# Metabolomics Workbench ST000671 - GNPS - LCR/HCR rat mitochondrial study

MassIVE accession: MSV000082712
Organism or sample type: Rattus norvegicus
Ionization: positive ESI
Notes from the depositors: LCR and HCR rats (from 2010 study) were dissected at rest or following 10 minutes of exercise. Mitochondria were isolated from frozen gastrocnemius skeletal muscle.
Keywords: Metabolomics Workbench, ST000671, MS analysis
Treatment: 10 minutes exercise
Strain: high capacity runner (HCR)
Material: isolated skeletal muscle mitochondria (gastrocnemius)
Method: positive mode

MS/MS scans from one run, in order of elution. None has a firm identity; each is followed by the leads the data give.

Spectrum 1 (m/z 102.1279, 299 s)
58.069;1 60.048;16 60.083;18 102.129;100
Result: Tentative composition C6H16N+.

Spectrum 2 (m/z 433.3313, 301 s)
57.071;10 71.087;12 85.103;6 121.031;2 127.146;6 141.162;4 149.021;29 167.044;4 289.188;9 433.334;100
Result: The ion is C27H45O4+. This scan alone may not settle the call.

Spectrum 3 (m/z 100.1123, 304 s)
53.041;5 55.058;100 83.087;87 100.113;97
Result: The ion is C6H14N+.

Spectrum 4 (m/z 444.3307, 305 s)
121.065;5[C8H9O+] 133.086;6 147.082;8[C10H11O+] 209.121;3 227.127;3 233.191;7[C16H25O+] 271.145;3 315.181;45[C16H27O6+] 427.306;78[C24H43O6+ (loss of NH3)] 444.331;100[precursor]
Result: [M+NH4]+ of C24H42O6; a weak lead is CC(C)(C)CC(C)(C)c1ccc(OCCOCCOCCOCCOCCO)cc1 or something close to it. (p = 0.52).
Ranked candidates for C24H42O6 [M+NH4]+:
  CC(C)(C)CC(C)(C)c1ccc(OCCOCCOCCOCCOCCO)cc1, p=45%
  other, p=55%

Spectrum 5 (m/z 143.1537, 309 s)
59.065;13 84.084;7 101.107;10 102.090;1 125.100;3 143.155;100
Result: Likely formula C8H18N2 ([M+H]+, ion C8H19N2+).

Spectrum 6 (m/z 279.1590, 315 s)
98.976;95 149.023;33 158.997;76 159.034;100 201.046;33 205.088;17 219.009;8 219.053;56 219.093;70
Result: Reads as calcium adduct ion (CaC10H27N2O4+). (p = 0.73)

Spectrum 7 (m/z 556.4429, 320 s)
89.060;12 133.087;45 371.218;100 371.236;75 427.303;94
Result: Tentative composition C28H62NO9+. This scan alone may not settle the call.

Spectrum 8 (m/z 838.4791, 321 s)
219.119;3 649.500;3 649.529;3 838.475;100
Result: Tentative composition C48H69KN3O7+. This ion alone may not settle the call.

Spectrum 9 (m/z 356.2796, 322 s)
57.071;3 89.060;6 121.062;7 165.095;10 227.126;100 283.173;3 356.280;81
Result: The ion is C20H38NO4+. This scan alone may not settle the call.

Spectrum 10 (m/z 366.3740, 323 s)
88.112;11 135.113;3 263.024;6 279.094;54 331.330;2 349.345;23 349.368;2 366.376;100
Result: Tentative composition C24H48NO+.

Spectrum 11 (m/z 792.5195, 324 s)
310.271;11 385.271;58[C18H42O6P+] 408.248;4 602.518;2[C38H68NO4+] 603.530;6 607.495;6[C37H67O6+] 633.516;2 651.515;3 775.560;7 792.515;100[precursor]
Result: Tentative composition C44H75NO9P+. Class: Glycerophospholipids. This scan alone may not settle the call. (p = 0.90)

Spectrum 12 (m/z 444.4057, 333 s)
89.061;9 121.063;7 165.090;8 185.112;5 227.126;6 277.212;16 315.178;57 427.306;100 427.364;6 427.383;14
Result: The ion is C26H54NO4+. This scan alone may not settle the call. Some main peaks are unassigned, so the spectrum may be mixed.

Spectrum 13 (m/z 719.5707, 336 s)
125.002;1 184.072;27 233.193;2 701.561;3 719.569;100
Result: Tentative composition C39H80N2O7P+. This scan alone may not settle the call.

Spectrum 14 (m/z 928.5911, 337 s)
651.533;100 911.565;13[C49H84O13P+ (loss of NH3)] 928.589;14[precursor]
Result: Tentatively the lipid PI 40:6 (C49H83O13P, [M+NH4]+). (p = 0.58)

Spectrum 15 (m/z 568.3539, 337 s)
327.080;11[C18H16O4P+] 383.142;20[C22H24O4P+] 439.204;52[C26H32O4P+] 495.266;42[C30H40O4P+ (loss of C4H11N)] 551.327;100[C34H48O4P+ (loss of NH3)] 568.350;5[precursor]
Result: Likely formula C34H47O4P ([M+NH4]+, ion C34H51NO4P+). (p = 0.90).
Ranked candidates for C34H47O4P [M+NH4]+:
  bis(2,4-ditert-butylphenyl) phenyl phosphate, CC(C)(C)c1ccc(OP(=O)(Oc2ccccc2)Oc2ccc(C(C)(C)C)cc2C(C)(C)C)c(C(C)(C)C)c1, p=22%
  CC(C)(C)c1ccc(OP(=O)(Oc2ccc(C(C)(C)C)cc2)Oc2ccc(C(C)(C)C)cc2C(C)(C)C)cc1 (in silico), p=12%
  other, p=66%

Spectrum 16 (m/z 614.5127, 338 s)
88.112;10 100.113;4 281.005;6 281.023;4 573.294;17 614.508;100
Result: Small ions: 100.113 C6H14N+, 88.112 C5H14N+.

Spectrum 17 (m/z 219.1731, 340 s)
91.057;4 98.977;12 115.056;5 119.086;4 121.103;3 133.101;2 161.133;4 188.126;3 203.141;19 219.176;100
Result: Small ions: 161.133 C12H17+, 133.101 C10H13+, 119.086 C9H11+.

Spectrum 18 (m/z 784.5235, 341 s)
184.074;9 203.144;3 219.174;100[C15H23O+] 625.510;6[C43H65N2O+] 766.544;3 784.525;35[precursor]
Result: Tentatively Irganox 3114, CC(C)(C)c1cc(Cn2c(=O)n(Cc3cc(C(C)(C)C)c(O)c(C(C)(C)C)c3)c(=O)n(Cc3cc(C(C)(C)C)c(O)c(C(C)(C)C)c3)c2=O)cc(C(C)(C)C)c1O (C48H69N3O6, [M+H]+). Class: Benzene and substituted derivatives. (p = 0.59).
Ranked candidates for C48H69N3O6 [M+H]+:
  Irganox 3114, CC(C)(C)c1cc(Cn2c(=O)n(Cc3cc(C(C)(C)C)c(O)c(C(C)(C)C)c3)c(=O)n(Cc3cc(C(C)(C)C)c(O)c(C(C)(C)C)c3)c2=O)cc(C(C)(C)C)c1O, p=59%
  CC(C)(C)c1cc(Cn2c(=O)n(Cc3cc(C(C)(C)C)c(O)c(C(C)(C)C)c3)c(=O)n(Cc3ccc(C(C)(C)C)c(O)c3C(C)(C)C)c2=O)cc(C(C)(C)C)c1O, p=3%
  other, p=38%

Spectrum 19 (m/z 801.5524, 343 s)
203.143;5[C14H19O+] 219.174;100[C15H23O+] 728.462;4 784.524;20[C48H70N3O6+ (loss of NH3)] 801.549;51[precursor]
Result: Tentatively Irganox 3114, CC(C)(C)c1cc(Cn2c(=O)n(Cc3cc(C(C)(C)C)c(O)c(C(C)(C)C)c3)c(=O)n(Cc3cc(C(C)(C)C)c(O)c(C(C)(C)C)c3)c2=O)cc(C(C)(C)C)c1O (C48H69N3O6, [M+NH4]+). (p = 0.65).
Ranked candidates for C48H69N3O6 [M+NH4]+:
  Irganox 3114, CC(C)(C)c1cc(Cn2c(=O)n(Cc3cc(C(C)(C)C)c(O)c(C(C)(C)C)c3)c(=O)n(Cc3cc(C(C)(C)C)c(O)c(C(C)(C)C)c3)c2=O)cc(C(C)(C)C)c1O, p=65%
  other, p=35%

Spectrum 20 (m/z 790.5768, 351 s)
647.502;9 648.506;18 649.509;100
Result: Tentative composition C46H81NO7P+. (p = 0.82)

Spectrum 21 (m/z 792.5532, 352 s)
184.073;20[C5H15NO4P+] 603.533;25[C39H71O4+] 649.509;3 650.512;2 651.511;7[C39H72O5P+] 775.549;2 792.551;100[precursor]
Result: Tentative composition C45H79NO8P+. (p = 0.79)

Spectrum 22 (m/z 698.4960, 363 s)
119.086;17[C9H11+] 413.332;2 547.391;4 561.377;5[C33H53O7+] 681.471;100[C42H65O7+ (loss of NH3)] 698.499;42[precursor]
Result: Tentative composition C42H68NO7+. (p = 0.58).
Ranked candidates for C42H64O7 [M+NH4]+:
  CCCCCCCCCCCCCCCCCC(=O)OCC(O)C1OC(c2ccc(C)c(C)c2)OC2COC(c3ccc(C)c(C)c3)OC21, p=14%
  other, p=86%

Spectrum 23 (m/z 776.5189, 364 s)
125.000;4[C2H6O4P+] 184.073;100[C5H15NO4P+] 550.330;5[C30H49NO6P+] 591.541;4 635.503;74
Result: Tentative composition C44H75NO8P+. (p = 0.85)

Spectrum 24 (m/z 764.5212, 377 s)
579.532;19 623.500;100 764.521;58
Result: The ion is C43H75NO8P+.

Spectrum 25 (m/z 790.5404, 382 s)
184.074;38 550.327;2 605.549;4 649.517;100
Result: Tentative composition C45H77NO8P+.

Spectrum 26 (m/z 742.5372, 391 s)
184.073;18[C5H15NO4P+] 601.518;100[C39H69O4+]
Result: Tentative composition C41H77NO8P+. (p = 0.83)

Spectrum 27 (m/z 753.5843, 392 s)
309.278;4 365.272;3 387.280;3 388.276;4 389.283;3 570.520;16 612.510;2 694.512;19[C38H74NNaO6P+ (loss of C3H9N)] 736.489;5 753.586;100[precursor]
Result: Likely the lipid SM 36:1;O2 (C41H83N2O6P, [M+Na]+). (p = 0.88)

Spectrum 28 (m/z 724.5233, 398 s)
203.178;2 266.283;3[C18H36N+] 269.225;2[C20H29+] 279.267;3[C19H35O+] 361.272;51[C23H37O3+] 364.260;31[C18H39NO4P+] 484.281;4[C25H43NO6P+] 583.507;18[C39H67O3+] 706.514;3[C41H73NO6P+ (loss of H2O)] 724.527;100[precursor]
Result: Tentatively the lipid PE O-36:5 (C41H74NO7P, [M+H]+). (p = 0.59)

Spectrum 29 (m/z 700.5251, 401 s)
266.283;2[C18H36N+] 279.268;2[C19H35O+] 313.273;8[C19H37O3+] 337.273;58[C21H37O3+] 364.260;29[C18H39NO4P+] 388.261;4[C20H39NO4P+] 460.281;3[C23H43NO6P+] 559.505;19 682.515;2 700.526;100[precursor]
Result: Tentatively the lipid PE O-34:3 (C39H74NO7P, [M+H]+). (p = 0.58)

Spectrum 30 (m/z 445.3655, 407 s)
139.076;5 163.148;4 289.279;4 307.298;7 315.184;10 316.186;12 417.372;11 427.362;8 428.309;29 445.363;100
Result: Neutral losses: CO to 417.372. Small ions: 163.148 C12H19+.
